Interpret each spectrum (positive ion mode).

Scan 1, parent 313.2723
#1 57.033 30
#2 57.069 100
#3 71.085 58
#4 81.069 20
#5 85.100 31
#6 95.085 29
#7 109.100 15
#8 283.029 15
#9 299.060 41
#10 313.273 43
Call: A weak lead: MG 16:0, C19H38O4, [M+H-H2O]+. Confidence 0.63. Observed at 4.4 min.
Annotated peaks: 57.033: C3H5O+; 57.069: C4H9+; 71.085: C5H11+; 81.069: C6H9+; 85.100: C6H13+; 95.085: C7H11+; 109.100: C8H13+; 313.273: precursor

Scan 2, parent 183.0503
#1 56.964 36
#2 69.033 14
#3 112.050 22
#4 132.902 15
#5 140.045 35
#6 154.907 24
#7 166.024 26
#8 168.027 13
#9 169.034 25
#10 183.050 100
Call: C6H7N4O3+; most likely C6H6N4O3 as [M+H]+. No structure assigned. Confidence 0.98. Observed at 4.4 min.
Annotated peaks: 69.033: C4H5O+ loss of C2H2N4O2; 112.050: C4H6N3O+ loss of C2HNO2; 140.045: C5H6N3O2+ loss of HNCO; 166.024: C6H4N3O3+ loss of NH3; 168.027: C5H4N4O3+•; 169.034: C5H5N4O3+ loss of CH2; 183.050: precursor
Chance of each structure for C6H6N4O3 [M+H]+: 7-Methyluric acid, Cn1c(=O)[nH]c2[nH]c(=O)[nH]c(=O)c21, p=0.45; 8-methoxy-3,7-dihydropurine-2,6-dione, COc1nc2[nH]c(=O)[nH]c(=O)c2[nH]1, p=0.11; 7-methoxy-3H-purine-2,6-dione, COn1cnc2[nH]c(=O)[nH]c(=O)c21, p=0.04; 2-methoxy-7,9-dihydro-1H-purine-6,8-dione, COc1nc2[nH]c(=O)[nH]c2c(=O)[nH]1, p=0.04; COc1[nH]c(=O)nc2[nH]c(=O)[nH]c12 (in silico), p=0.03; not listed, p=0.33

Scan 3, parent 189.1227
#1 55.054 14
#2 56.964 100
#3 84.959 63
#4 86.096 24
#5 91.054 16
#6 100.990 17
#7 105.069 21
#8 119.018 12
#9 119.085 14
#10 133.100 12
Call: C8H17N2O3+; most likely C8H16N2O3 as [M+H]+. No structure assigned. Some main peaks are unassigned, so the spectrum may be mixed. Observed at 4.4 min.

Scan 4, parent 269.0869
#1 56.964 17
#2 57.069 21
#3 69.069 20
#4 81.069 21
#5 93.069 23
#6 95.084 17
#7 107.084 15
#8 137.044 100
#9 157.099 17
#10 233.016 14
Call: [M+H]+ of C10H12N4O5; best candidate, uncertain: Inosine, O=c1nc[nH]c2c1ncn2C1OC(CO)C(O)C1O. A better scan would help confirm this. Confidence 0.67. Observed at 4.4 min.
Annotated peaks: 57.069: C4H9+; 69.069: C5H9+; 81.069: C6H9+ loss of C4H4N4O5; 93.069: C7H9+ loss of C3H4N4O5; 95.084: C7H11+ loss of C3H2N4O5; 107.084: C8H11+ loss of C2H2N4O5; 137.044: C5H5N4O+ loss of C5H8O4
Chance of each structure for C10H12N4O5 [M+H]+: Inosine, O=c1nc[nH]c2c1ncn2C1OC(CO)C(O)C1O, p=0.67; Allopurinol riboside, OCC1OC(n2ncc3c(O)ncnc32)C(O)C1O, p=0.05; not listed, p=0.28

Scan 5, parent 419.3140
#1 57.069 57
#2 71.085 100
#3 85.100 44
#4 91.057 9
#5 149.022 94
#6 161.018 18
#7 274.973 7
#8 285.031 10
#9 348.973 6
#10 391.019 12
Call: Ranked ion formulas (unconfirmed): C26H43O4+ 0.68. If right, neutral C26H42O4, [M+H]+. Under C26H43O4+: assigned ions: 149.022 C8H5O3+, 85.100 C6H13+, 71.085 C5H11+, 57.069 C4H9+. Observed at 4.4 min.

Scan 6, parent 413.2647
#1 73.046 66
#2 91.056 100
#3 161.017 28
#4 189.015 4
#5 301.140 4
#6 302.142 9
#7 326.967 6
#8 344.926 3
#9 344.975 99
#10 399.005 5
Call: Ion formula C24H38NaO4+; adduct and structure open. A better scan would help confirm this. Some main peaks are unassigned, so the spectrum may be mixed. Observed at 4.4 min.

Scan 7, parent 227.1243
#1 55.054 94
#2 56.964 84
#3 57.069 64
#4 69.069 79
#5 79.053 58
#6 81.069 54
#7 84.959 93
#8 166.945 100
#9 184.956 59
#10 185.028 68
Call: C10H20NaO4+; most likely C10H20O4 as [M+Na]+. No structure assigned. Observed at 4.5 min.

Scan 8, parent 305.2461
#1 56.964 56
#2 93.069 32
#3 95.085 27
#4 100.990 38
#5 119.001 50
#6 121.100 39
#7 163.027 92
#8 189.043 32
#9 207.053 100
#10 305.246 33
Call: Ion formula C20H33O2+; adduct and structure open. Some main peaks are unassigned, so the spectrum may be mixed. Observed at 4.5 min.

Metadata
Organism: Homo sapiens
Acquired on: Orbitrap Fusion Lumos
Preparation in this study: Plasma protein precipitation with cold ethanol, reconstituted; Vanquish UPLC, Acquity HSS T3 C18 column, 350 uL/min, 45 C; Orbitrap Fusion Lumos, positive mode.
Study design: Reference plasma materials (RM 8231 Frozen Human Plasma Suite and SRM 1950) were analysed by LC-MS metabolomics for quality assurance. The suite has several plasma materials measured in replicate, with experimental blanks.
Extract: cold ethanol protein precipitation
Method: C18 HSS T3, positive mode
Group: suite 1 material A
Material: plasma (NIST RM 8231 suite)
Dataset: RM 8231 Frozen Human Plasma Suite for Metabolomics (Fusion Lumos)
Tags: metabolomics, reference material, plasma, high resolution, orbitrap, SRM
